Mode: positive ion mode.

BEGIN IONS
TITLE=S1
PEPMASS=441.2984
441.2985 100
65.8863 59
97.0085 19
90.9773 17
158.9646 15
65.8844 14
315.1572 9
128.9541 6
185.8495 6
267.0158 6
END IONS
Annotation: The ion is C26H42NaO4+. A better scan would help confirm this. Much of the strong signal is not assigned to this ion. tR 10.0 min. Collision energy 27.5.

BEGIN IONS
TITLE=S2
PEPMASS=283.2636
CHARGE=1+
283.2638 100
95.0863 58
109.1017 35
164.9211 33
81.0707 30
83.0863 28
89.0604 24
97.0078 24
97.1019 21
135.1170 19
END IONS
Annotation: C18H35O2+; most likely C18H34O2 as [M+H]+. No structure assigned. tR 10.0 min. Collision energy 27.5.

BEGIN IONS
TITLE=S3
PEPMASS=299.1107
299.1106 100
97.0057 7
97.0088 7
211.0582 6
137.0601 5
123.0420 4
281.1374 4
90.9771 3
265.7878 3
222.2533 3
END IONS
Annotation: Tentatively Triethyl citrate, CCOC(=O)CC(O)(CC(=O)OCC)C(=O)OCC (C12H20O7, [M+Na]+). A better scan would help confirm this. tR 9.9 min. Collision energy 27.5.
Chance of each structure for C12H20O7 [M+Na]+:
0.57 Triethyl citrate, CCOC(=O)CC(O)(CC(=O)OCC)C(=O)OCC
0.43 something else

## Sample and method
Instrument: Thermo Q Exactive Orbitrap
Study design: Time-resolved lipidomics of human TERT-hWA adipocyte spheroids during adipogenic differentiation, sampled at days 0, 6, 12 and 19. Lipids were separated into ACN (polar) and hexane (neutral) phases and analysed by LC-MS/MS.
Run type: blank
Method: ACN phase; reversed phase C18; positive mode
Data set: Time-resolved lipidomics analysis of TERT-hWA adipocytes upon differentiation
